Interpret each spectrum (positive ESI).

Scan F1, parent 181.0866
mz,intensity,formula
79.0539,55,C6H7+
91.0534,137,C7H7+
92.0564,46,
97.9683,41,
105.0707,57,C8H9+
107.0847,44,C8H11+
113.9628,39,
122.0738,57,
135.0807,999,C9H11O+
136.0853,116,
Result: Likely formula C10H12O3 ([M+H]+, ion C10H13O3+). A better scan would help confirm this. Confidence 0.92. It comes off at 238 s.

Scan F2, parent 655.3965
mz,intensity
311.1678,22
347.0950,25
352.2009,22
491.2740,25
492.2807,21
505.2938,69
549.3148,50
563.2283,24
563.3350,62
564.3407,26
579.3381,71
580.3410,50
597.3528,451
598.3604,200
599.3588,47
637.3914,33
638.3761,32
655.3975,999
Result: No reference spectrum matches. Candidate ion formulas, none certain: C37H55N2O8+ (score 0.09, explains 78%). It comes off at 426 s.

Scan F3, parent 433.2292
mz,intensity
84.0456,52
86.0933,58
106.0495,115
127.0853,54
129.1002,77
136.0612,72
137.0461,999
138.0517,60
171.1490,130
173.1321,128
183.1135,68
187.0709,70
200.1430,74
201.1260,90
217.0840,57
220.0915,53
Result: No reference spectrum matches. Formula: undetermined. By mass alone: 173.1321 C13H17+, 171.1490 C9H19N2O+, 106.0495 C3H8NO3+. It comes off at 78 s.

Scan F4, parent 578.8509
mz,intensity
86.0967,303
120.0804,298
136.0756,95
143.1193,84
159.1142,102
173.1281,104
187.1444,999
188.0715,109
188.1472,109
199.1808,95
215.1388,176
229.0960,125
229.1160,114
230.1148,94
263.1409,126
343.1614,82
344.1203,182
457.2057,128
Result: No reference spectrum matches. Formula: undetermined. By mass alone: 136.0756 C8H10NO+, 120.0804 C8H10N+, 86.0967 C5H12N+. Often a marker: 120.0804 (phenylalanine immonium), 86.0967 (leucine or isoleucine immonium); isomers are possible. It comes off at 257 s.

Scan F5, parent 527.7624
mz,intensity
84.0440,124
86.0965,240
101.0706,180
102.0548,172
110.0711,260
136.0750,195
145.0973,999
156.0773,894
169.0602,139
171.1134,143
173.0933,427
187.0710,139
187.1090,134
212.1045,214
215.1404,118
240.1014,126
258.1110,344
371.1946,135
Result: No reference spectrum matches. Formula: undetermined. By mass alone: 169.0602 C7H9N2O3+, 145.0973 C6H13N2O2+, 110.0711 C5H8N3+, 102.0548 C4H8NO2+, 101.0706 C4H9N2O+, 86.0965 C5H12N+, 84.0440 C4H6NO+. Often a marker: 110.0711 (histidine immonium), 86.0965 (leucine or isoleucine immonium); isomers are possible. It comes off at 216 s.

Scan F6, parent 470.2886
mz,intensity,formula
238.2537,385,C16H32N+
239.2578,60,
256.2652,150,
280.2636,85,C18H34NO+
298.2745,999,C18H36NO2+
299.2753,263,
355.1545,36,
410.2715,49,
Result: Best ion formula, uncertain: C21H45NO8P+. Confidence 0.53. It comes off at 349 s.

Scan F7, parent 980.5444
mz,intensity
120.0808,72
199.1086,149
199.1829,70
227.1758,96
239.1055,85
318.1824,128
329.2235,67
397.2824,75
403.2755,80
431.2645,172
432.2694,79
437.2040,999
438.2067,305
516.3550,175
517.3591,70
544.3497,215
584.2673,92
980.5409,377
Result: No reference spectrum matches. Formula: undetermined. By mass alone: 120.0808 C8H10N+. It comes off at 280 s.

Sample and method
Organism: Kyphosus sandwicensis
Acquired on: maXis
Preparation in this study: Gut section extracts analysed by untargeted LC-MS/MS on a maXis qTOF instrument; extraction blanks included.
Sample: treatment: Sargassum diet; setting: farmed; material: hindgut
Title: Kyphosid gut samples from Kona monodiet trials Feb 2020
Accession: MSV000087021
